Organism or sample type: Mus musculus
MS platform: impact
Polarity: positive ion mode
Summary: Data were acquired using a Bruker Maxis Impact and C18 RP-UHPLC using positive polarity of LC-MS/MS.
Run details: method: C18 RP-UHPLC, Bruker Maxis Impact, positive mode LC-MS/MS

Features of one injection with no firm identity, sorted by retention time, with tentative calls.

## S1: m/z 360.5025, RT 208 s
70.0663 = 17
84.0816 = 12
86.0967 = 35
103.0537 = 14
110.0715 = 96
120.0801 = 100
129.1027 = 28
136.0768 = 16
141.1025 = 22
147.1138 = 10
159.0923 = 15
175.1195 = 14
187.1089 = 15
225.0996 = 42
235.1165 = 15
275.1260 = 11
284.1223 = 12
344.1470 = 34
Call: Fragments with one fitting formula: 159.0923 C10H11N2+, 141.1025 C7H13N2O+, 110.0715 C5H8N3+, 103.0537 C8H7+, 86.0967 C5H12N+, 84.0816 C5H10N+.

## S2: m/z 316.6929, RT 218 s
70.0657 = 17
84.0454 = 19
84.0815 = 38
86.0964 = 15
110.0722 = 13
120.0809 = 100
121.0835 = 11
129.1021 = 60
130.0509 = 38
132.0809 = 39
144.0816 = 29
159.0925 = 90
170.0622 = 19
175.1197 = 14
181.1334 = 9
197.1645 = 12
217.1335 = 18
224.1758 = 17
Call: Fragments with one fitting formula: 86.0964 C5H12N+, 84.0815 C5H10N+, 70.0657 C4H8N+.

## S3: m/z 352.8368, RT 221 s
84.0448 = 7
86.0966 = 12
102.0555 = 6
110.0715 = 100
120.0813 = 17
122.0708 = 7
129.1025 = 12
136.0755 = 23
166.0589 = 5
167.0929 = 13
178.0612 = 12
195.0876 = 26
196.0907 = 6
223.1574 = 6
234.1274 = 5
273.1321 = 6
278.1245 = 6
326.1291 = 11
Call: Fragments with one fitting formula: 122.0708 C6H8N3+, 110.0715 C5H8N3+, 102.0555 C4H8NO2+, 86.0966 C5H12N+, 84.0448 C4H6NO+.

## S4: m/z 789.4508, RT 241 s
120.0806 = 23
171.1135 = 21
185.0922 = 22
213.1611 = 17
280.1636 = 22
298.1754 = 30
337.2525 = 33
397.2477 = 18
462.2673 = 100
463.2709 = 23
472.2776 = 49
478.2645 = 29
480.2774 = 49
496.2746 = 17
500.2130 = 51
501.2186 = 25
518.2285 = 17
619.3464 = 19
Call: C38H61N8O10+; most likely C38H60N8O10 as [M+H]+. No structure assigned. A better scan would help confirm this.
Fragment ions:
m/z 171.1135 C8H15N2O2+
m/z 185.0922 C8H13N2O3+
m/z 213.1611 C11H21N2O2+
m/z 337.2525 C24H33O+
m/z 462.2673 C18H36N7O7+
m/z 472.2776 C21H38N5O7+
m/z 518.2285 C26H34N2O9+•

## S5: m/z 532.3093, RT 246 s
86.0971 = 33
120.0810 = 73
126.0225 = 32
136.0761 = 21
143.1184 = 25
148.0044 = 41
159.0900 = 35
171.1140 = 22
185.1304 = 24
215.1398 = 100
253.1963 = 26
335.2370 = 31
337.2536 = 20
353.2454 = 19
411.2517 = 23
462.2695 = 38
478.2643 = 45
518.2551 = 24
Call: Fragments with one fitting formula: 143.1184 C7H15N2O+, 86.0971 C5H12N+.

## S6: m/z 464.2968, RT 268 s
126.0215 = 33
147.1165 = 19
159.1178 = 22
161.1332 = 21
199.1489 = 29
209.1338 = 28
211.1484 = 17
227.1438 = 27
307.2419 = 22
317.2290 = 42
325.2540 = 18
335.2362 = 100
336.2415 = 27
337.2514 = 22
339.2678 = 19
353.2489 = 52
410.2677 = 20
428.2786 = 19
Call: Fragments with one fitting formula: 161.1332 C12H17+, 159.1178 C12H15+, 147.1165 C11H15+.

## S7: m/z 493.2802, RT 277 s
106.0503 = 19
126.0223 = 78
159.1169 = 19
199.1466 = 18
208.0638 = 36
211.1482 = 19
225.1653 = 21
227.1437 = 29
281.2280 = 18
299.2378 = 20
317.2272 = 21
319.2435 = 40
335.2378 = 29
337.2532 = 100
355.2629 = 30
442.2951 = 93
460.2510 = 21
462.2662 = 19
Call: Fragments with one fitting formula: 159.1169 C12H15+, 106.0503 C3H8NO3+.

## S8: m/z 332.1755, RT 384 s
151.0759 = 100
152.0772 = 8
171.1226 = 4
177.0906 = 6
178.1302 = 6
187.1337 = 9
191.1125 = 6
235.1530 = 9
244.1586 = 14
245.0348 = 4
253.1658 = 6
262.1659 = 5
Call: Unassigned.
